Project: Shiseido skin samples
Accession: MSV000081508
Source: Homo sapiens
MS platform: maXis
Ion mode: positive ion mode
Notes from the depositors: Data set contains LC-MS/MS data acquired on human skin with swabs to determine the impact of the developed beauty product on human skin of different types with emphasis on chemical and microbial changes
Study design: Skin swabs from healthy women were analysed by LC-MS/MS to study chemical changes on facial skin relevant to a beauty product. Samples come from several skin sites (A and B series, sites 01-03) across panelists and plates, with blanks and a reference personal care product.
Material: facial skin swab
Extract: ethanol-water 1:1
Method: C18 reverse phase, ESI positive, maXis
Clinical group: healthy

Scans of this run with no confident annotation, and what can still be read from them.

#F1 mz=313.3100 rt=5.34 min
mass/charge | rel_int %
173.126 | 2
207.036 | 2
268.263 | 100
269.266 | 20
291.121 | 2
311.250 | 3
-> Tentative composition C20H41O2+. A better scan would help confirm this.

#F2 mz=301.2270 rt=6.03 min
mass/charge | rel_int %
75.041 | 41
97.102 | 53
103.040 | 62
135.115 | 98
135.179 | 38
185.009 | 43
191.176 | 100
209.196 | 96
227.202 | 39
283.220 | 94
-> Low-mass fragments fit 97.102 C7H13+. No confident formula. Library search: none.

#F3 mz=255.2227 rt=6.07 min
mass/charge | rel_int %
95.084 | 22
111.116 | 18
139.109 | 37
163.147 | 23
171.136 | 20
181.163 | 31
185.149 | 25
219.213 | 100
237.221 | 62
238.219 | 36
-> No confident formula. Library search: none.

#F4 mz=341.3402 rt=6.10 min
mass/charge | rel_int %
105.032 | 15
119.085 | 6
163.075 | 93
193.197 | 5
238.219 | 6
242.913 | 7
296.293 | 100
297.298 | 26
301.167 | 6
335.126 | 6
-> No confident formula. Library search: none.

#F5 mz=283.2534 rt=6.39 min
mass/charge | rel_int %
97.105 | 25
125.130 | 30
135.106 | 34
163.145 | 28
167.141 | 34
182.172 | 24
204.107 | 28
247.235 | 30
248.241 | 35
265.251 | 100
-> No confident formula. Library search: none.

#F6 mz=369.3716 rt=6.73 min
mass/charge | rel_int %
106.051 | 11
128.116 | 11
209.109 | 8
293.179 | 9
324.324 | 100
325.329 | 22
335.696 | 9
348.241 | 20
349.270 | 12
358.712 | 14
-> Tentative composition C24H49O2+. This ion alone may not settle the call.

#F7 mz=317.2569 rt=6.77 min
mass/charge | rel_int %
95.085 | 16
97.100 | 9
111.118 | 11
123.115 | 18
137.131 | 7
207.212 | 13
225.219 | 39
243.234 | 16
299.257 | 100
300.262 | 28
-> Low-mass fragments fit 111.118 C8H15+, 97.100 C7H13+. No confident formula. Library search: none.

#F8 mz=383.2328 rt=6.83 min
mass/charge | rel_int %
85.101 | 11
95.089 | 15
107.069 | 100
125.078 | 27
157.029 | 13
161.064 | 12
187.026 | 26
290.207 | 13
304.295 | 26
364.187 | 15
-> Low-mass fragments fit 107.069 C4H11O3+, 85.101 C6H13+. No confident formula. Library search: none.

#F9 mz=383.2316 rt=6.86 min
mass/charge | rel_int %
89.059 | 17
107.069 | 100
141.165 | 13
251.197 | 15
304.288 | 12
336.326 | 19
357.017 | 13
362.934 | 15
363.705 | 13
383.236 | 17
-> Low-mass fragments fit 141.165 C10H21+, 107.069 C4H11O3+, 89.059 C4H9O2+. Commonly read as 89.059 (polyethylene glycol unit), though other structures fit. No confident formula. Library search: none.

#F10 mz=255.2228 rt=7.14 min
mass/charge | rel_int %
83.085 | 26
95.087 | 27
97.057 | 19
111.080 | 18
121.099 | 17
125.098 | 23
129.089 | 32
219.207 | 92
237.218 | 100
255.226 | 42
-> No confident formula. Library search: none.

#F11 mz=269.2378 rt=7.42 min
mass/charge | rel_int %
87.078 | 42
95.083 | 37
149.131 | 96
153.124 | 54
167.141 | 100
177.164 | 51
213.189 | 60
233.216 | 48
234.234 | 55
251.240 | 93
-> Losses from the precursor: 2 H2O to 233.216. No confident formula. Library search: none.

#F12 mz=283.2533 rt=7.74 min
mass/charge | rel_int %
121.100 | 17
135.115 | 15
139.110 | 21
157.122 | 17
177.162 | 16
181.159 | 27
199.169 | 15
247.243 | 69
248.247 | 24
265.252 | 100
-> No confident formula. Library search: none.

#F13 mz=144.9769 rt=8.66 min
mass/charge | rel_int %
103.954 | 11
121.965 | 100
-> Reads as inorganic or metal-containing ion. A better scan would help confirm this. Estimated probability 0.73.

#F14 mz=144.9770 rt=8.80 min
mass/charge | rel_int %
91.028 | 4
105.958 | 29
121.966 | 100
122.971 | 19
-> Reads as inorganic or metal-containing ion. A better scan would help confirm this. Estimated probability 0.76.

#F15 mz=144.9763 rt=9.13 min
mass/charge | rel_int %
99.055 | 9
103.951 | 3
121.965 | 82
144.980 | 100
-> Reads as inorganic or metal-containing ion. Estimated probability 0.80.

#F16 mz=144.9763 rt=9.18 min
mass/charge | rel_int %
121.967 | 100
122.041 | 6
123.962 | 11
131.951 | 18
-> Reads as inorganic or metal-containing ion. A better scan would help confirm this. Estimated probability 0.76.

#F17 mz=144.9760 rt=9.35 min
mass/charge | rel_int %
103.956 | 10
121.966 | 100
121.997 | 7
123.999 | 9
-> Reads as inorganic or metal-containing ion. A better scan would help confirm this. Estimated probability 0.73.

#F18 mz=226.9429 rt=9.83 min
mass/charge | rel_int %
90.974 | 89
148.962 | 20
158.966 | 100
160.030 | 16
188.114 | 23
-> Reads as inorganic or metal-containing ion. Estimated probability 0.80.

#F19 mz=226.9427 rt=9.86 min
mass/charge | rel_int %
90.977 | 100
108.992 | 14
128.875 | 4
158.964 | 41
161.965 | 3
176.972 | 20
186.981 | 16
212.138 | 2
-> Reads as inorganic or metal-containing ion. Estimated probability 0.80.

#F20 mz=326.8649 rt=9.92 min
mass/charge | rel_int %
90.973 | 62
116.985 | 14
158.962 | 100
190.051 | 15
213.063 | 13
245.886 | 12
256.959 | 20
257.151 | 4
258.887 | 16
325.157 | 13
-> Reads as inorganic or metal-containing ion. A better scan would help confirm this. Estimated probability 0.61.

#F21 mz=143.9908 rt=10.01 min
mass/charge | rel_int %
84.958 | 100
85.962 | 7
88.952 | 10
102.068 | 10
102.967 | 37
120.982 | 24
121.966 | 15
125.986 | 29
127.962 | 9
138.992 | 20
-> Reads as inorganic or metal-containing ion. Estimated probability 0.80.
